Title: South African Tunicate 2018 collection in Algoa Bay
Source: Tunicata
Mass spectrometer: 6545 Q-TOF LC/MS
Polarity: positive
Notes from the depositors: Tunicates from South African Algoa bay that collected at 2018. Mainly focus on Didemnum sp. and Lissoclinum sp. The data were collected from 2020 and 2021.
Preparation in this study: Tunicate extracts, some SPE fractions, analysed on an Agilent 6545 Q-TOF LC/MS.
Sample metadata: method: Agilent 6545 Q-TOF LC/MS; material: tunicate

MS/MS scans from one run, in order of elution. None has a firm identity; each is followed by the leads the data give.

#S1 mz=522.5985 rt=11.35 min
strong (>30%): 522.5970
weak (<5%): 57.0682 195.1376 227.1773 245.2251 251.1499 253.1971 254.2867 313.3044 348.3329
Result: Ion formula probably C36H76N+.

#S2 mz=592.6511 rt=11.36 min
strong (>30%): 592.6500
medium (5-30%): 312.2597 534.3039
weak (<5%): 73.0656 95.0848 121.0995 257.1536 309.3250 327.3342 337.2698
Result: Ion formula probably C39H82N3+. A better scan would help confirm this.

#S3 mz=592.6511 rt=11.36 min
strong (>30%): 57.0706 [C4H9+] 85.1012 [C6H13+]
medium (5-30%): 55.0545 [C4H7+] 57.0462 58.0729 71.0850 [C5H11+] 72.0891 77.0365 93.0689 [C7H9+] 97.1004 [C7H13+] 105.0713 190.9640 200.1420 229.2375 312.2665 396.4286 408.3530
weak (<5%): 135.0815 354.3126 412.3833 545.5465 592.6464 [C39H82N3+ precursor]
Result: [M+H]+ of C39H81N3; a weak lead is 1,3,5-tridodecyl-1,3,5-triazinane, CCCCCCCCCCCCN1CN(CCCCCCCCCCCC)CN(CCCCCCCCCCCC)C1 or something close to it. Estimated probability 0.69.
Structure candidates for C39H81N3 [M+H]+, most likely first: 1,3,5-tridodecyl-1,3,5-triazinane, CCCCCCCCCCCCN1CN(CCCCCCCCCCCC)CN(CCCCCCCCCCCC)C1 69% | other 31%

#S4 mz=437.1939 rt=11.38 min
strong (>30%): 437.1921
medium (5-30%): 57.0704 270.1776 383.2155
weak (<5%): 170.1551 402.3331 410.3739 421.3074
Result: Ion formula probably C24H30NaO6+. A better scan would help confirm this.

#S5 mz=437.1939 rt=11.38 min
strong (>30%): 79.0557 81.0691 [C6H9+] 131.0859 [C10H11+] 133.1003 [C10H13+] 158.0275
medium (5-30%): 57.0705 [C4H9+] 77.0032 154.0770 [C12H10+•]
weak (<5%): 190.1527
Result: The ion is C24H30NaO6+. A better scan would help confirm this. Estimated probability 0.92.

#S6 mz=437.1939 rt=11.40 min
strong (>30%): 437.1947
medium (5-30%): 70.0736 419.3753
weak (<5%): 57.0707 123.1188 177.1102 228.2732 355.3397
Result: Ion formula probably C24H30NaO6+. A better scan would help confirm this.

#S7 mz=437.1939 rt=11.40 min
strong (>30%): 55.0541 [C4H7+] 57.0702 [C4H9+] 89.0596 169.1017 [C13H13+] 243.2926 303.1222 [C17H19O5+]
weak (<5%): 169.1303
Result: The ion is C24H30NaO6+. A better scan would help confirm this. Estimated probability 0.90.

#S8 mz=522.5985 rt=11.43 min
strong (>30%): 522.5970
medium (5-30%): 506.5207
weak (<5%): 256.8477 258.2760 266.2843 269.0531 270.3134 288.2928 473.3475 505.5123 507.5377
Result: Ion formula probably C36H76N+. A better scan would help confirm this.

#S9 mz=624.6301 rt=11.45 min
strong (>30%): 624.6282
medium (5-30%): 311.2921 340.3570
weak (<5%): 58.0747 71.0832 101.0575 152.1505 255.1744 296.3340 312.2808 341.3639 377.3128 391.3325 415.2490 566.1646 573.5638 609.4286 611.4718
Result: The ion is C40H82NO3+.

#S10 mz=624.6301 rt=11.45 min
strong (>30%): 311.2956 [C20H39O2+] 312.2970 340.3574 [C22H46NO+] 341.3608
medium (5-30%): 55.0545 [C4H7+] 56.0513 68.0495 [C4H6N+] 88.0762 [C4H10NO+] 95.0854 [C7H11+] 102.0905 [C5H12NO+] 107.0844 149.1316 [C11H17+] 359.3732 624.6321 [C40H82NO3+ precursor]
weak (<5%): 67.0538 70.0646 85.1003 [C6H13+] 103.0952 124.1104 171.1169 245.1554 358.3681
Result: [M+H]+ of C40H81NO3; a weak lead is 2-[2-hydroxyethyl(octadecyl)amino]ethyl octadecanoate, CCCCCCCCCCCCCCCCCCN(CCO)CCOC(=O)CCCCCCCCCCCCCCCCC or something close to it. Likely class: Fatty Acyls. Estimated probability 0.69.
Structure candidates for C40H81NO3 [M+H]+, most likely first: 2-[2-hydroxyethyl(octadecyl)amino]ethyl octadecanoate, CCCCCCCCCCCCCCCCCCN(CCO)CCOC(=O)CCCCCCCCCCCCCCCCC 69% | other 31%

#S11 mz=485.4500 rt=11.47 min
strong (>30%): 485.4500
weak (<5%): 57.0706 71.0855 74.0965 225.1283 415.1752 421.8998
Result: Fragments with one fitting formula: 74.0965 C4H12N+, 71.0855 C5H11+. Formula: undetermined. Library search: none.

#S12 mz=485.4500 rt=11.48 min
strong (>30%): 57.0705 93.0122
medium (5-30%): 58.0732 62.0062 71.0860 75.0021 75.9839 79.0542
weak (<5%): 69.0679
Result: Fragments with one fitting formula: 79.0542 C6H7+, 71.0860 C5H11+, 57.0705 C4H9+. Formula: undetermined. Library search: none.

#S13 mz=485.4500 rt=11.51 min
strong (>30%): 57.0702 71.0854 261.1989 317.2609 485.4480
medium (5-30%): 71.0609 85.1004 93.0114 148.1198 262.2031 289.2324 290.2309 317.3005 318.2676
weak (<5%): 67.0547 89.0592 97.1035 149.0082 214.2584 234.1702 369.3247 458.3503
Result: Fragments with one fitting formula: 71.0854 C5H11+, 71.0609 C3H7N2+, 57.0702 C4H9+. Formula: undetermined. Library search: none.

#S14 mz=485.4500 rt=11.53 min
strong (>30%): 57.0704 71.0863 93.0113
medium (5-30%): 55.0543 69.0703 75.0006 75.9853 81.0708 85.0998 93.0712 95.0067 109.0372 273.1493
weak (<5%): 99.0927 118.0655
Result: Fragments with one fitting formula: 69.0703 C5H9+, 57.0704 C4H9+, 55.0543 C4H7+. Formula: undetermined. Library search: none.

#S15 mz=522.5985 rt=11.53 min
strong (>30%): 522.5984 [C36H76N+ precursor]
medium (5-30%): 57.0693 [C4H9+]
weak (<5%): 221.1897 296.3308 [C20H42N+] 492.4236 504.4438 505.5046
Result: [M+H]+ of C36H75N; a weak lead is N,N-Didodecyl-1-dodecanamine, CCCCCCCCCCCCN(CCCCCCCCCCCC)CCCCCCCCCCCC or something close to it. Likely class: Organonitrogen compounds. Estimated probability 0.61.
Structure candidates for C36H75N [M+H]+, most likely first: N,N-Didodecyl-1-dodecanamine, CCCCCCCCCCCCN(CCCCCCCCCCCC)CCCCCCCCCCCC 61% | 16-methyl-N-(16-methylheptadecyl)heptadecan-1-amine, CC(C)CCCCCCCCCCCCCCCNCCCCCCCCCCCCCCCC(C)C 3% | other 36%

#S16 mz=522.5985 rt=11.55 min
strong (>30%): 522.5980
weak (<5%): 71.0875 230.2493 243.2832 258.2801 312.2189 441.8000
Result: Ion formula probably C36H76N+.

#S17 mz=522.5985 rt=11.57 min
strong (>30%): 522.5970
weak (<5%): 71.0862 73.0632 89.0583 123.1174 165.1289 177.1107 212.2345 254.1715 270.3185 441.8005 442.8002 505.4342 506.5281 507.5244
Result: Ion formula probably C36H76N+.

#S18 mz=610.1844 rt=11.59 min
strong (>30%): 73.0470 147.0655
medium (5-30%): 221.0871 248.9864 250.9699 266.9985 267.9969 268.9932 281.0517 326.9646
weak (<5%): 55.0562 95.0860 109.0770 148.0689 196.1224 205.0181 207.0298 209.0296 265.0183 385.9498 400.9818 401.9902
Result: Reads as siloxane background ion. Estimated probability 0.95.

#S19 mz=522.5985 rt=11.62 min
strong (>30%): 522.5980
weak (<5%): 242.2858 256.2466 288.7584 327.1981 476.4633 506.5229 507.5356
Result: Ion formula probably C36H76N+.

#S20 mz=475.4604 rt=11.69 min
strong (>30%): 475.4601 [C29H60N2NaO+ precursor]
medium (5-30%): 268.2998 [C18H38N+]
weak (<5%): 186.2231
Result: [M+Na]+ of C29H60N2O; a weak lead is 1-dodecyl-3-hexadecylurea, CCCCCCCCCCCCCCCCNC(=O)NCCCCCCCCCCCC or something close to it. Likely class: Organic carbonic acids and derivatives. Another ion of the same compound would help confirm this. Estimated probability 0.64.

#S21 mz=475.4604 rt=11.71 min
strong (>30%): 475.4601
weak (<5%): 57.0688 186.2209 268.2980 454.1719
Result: The ion is C29H60N2NaO+. Another ion of the same compound would help confirm this.

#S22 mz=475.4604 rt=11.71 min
strong (>30%): 57.0703 [C4H9+] 71.0867
medium (5-30%): 69.0695 [C5H9+] 83.0828 97.1002 [C7H13+] 186.2212 [C12H28N+] 229.2297 268.3048
weak (<5%): 269.2120
Result: [M+Na]+ of C29H60N2O; a weak lead is 1-dodecyl-3-hexadecylurea, CCCCCCCCCCCCCCCCNC(=O)NCCCCCCCCCCCC or something close to it. Likely class: Organic carbonic acids and derivatives. Another ion of the same compound would help confirm this. Estimated probability 0.69.
